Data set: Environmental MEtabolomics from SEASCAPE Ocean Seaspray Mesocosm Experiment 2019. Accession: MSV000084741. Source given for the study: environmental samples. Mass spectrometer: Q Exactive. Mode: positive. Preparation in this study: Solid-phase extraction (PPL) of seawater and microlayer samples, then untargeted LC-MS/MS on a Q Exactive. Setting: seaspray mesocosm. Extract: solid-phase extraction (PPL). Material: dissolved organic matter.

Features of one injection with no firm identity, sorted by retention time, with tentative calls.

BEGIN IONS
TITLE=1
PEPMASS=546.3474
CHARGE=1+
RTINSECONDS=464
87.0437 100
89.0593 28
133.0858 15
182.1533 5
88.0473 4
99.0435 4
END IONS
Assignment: Likely formula C24H48O12 ([M+NH4]+, ion C24H52NO12+).
Possible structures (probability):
  C=COCCOCCOCCOCCOCCOCCOCCOCCOCCOCCOCCO as [M+NH4]+ 28%
  NCCOCCOCCOCCOCCOCCOCCOCCOCCOCCOCCOCCO as [M+H]+ 19%
  CCOCCOCCOCCOCCOCCOCCOCCOCCOCCOCCOC(C)=O as [M+NH4]+ 8%
  OCCOCCOCCOCCOCCOCCNCCOCCOCCOCCOCCOCCO as [M+H]+ 4%
  something else 41%
Peaks:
  182.1533 C11H20NO+
  133.0858 C6H13O3+
  89.0593 C4H9O2+
  87.0437 C4H7O2+

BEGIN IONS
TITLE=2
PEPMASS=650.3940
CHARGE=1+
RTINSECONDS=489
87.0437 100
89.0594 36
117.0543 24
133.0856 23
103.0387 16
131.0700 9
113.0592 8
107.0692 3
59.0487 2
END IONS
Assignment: Likely CC(=O)OCCOCCOCCOCCOCCOCCOCCOCCOCCOCCOCCOCCOCCO (C28H56O15, [M+NH4]+). Likely class: Carboxylic acids and derivatives.
Possible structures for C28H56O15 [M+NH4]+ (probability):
  CC(=O)OCCOCCOCCOCCOCCOCCOCCOCCOCCOCCOCCOCCOCCO 73%
  something else 27%
Peaks:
  133.0856 C6H13O3+
  131.0700 C6H11O3+
  117.0543 C5H9O3+
  113.0592 C6H9O2+
  103.0387 C4H7O3+
  89.0594 C4H9O2+
  87.0437 C4H7O2+

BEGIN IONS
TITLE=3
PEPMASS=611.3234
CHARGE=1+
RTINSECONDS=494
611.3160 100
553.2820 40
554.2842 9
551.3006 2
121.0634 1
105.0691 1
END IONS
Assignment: Formula candidates: C32H51O9S+ (score 0.17, explains 68%).

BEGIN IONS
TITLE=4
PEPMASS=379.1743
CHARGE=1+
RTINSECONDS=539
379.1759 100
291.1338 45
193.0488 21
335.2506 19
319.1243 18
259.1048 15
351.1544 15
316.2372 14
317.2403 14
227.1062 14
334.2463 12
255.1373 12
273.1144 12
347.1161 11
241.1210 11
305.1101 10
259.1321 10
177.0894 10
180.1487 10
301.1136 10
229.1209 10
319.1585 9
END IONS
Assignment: Best ion formula, uncertain: C20H27O7+.

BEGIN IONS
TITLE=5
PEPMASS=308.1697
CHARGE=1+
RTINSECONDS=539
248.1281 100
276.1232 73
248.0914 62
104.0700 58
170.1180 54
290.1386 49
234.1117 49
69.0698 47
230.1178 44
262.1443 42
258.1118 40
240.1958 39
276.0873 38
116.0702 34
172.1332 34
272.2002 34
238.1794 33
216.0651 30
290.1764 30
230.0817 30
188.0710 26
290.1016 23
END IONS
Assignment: Composition C13H26NO7+; not identified further. Another ion of the same compound would help confirm this.

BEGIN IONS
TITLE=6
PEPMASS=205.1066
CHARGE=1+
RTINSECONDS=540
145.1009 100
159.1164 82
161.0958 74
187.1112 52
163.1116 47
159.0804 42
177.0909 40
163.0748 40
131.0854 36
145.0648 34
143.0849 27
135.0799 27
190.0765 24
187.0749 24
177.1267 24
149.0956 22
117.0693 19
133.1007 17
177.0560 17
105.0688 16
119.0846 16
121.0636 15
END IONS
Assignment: Unknown.

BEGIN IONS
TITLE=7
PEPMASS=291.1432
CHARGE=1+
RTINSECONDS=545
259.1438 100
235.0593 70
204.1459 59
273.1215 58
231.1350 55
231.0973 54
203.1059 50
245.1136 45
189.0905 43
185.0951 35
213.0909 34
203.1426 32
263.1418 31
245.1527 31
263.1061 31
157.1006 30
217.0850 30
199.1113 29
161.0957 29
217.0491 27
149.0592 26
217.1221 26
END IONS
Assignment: Not annotated.

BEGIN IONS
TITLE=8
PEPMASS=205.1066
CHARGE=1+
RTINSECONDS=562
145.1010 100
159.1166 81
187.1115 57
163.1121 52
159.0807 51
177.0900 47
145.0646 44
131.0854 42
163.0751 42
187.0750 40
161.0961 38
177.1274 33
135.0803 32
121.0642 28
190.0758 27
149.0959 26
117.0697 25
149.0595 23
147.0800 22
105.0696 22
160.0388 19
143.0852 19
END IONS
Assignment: Unassigned.

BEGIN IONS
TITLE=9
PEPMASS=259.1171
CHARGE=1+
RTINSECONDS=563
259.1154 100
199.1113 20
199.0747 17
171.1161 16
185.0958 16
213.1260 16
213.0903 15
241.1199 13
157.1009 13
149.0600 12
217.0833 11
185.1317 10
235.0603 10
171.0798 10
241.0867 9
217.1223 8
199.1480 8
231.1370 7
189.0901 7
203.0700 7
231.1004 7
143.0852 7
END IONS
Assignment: No annotation.

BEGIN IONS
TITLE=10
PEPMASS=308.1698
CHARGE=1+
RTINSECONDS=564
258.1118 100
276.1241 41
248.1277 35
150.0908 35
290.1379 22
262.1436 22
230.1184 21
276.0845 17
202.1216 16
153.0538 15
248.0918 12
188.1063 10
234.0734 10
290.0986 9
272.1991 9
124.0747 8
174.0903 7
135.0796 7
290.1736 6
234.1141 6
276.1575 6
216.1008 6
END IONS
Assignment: Composition C13H26NO7+; not identified further. Another ion of the same compound would help confirm this.

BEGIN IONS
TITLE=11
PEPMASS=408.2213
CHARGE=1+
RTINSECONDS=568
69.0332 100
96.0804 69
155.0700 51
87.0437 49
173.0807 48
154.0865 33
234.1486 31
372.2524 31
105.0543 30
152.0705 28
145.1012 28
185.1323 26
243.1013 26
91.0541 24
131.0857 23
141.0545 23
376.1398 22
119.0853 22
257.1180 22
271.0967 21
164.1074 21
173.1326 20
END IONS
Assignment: Formula candidates: C18H34NO9+ (score 0.42, explains 69%). Small ions: 173.1326 C13H17+, 173.0807 C8H13O4+, 155.0700 C8H11O3+, 152.0705 C8H10NO2+, 145.1012 C11H13+, 141.0545 C7H9O3+, 131.0857 C10H11+, 119.0853 C9H11+, 105.0543 C4H9O3+, 96.0804 C6H10N+, 91.0541 C7H7+, 87.0437 C4H7O2+, 69.0332 C4H5O+. Often a marker: 91.0541 (benzyl or tropylium); isomers are possible.

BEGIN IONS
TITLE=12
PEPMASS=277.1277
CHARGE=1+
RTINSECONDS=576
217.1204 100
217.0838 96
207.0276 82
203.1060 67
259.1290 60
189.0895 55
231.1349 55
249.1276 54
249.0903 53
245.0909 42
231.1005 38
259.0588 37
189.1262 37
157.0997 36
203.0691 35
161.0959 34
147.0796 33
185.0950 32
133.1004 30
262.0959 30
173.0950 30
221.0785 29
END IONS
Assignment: Best ion formula, uncertain: C12H21O7+. This spectrum alone may not be enough to confirm it.

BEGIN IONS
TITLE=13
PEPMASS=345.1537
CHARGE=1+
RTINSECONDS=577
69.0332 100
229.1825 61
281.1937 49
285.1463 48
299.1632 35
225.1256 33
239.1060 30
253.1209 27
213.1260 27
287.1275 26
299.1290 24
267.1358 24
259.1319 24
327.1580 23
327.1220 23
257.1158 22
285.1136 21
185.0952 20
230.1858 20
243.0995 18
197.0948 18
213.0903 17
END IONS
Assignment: Small ions: 69.0332 C4H5O+.

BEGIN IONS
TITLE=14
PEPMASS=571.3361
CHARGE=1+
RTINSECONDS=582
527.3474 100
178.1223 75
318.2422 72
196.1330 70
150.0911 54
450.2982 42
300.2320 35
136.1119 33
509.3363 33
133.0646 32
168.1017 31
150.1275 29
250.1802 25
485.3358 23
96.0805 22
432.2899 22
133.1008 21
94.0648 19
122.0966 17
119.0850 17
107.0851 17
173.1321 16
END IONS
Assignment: Likely formula C32H46N2O7 ([M+H]+, ion C32H47N2O7+).
Peaks:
  527.3474 C31H47N2O5+
  509.3363 C31H45N2O4+
  485.3358 C29H45N2O4+
  450.2982 C29H40NO3+
  432.2899 C29H38NO2+
  318.2422 C20H32NO2+
  300.2320 C20H30NO+
  250.1802 C15H24NO2+
  196.1330 C11H18NO2+
  178.1223 C11H16NO+
  173.1321 C13H17+
  168.1017 C9H14NO2+
  150.1275 C10H16N+
  150.0911 C9H12NO+
  136.1119 C9H14N+
  133.1008 C10H13+
  133.0646 C9H9O+
  122.0966 C8H12N+
  119.0850 C9H11+
  107.0851 C8H11+
  96.0805 C6H10N+
  94.0648 C6H8N+

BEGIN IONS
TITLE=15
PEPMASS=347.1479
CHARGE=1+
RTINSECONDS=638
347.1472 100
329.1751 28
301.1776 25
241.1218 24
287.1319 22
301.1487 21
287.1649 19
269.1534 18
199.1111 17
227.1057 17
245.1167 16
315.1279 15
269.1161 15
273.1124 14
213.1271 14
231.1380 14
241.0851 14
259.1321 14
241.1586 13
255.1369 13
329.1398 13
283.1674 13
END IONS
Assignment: Composition C19H23O6+; not identified further. Another ion of the same compound would help confirm this.
Peaks:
  347.1472 C19H23O6+ (precursor)
  273.1124 C16H17O4+
  269.1534 C18H21O2+
  269.1161 C17H17O3+
  259.1321 C16H19O3+
  255.1369 C17H19O2+
  245.1167 C15H17O3+
  241.1586 C17H21O+
  241.1218 C16H17O2+
  241.0851 C15H13O3+
  231.1380 C15H19O2+
  227.1057 C15H15O2+
  213.1271 C15H17O+
  199.1111 C14H15O+
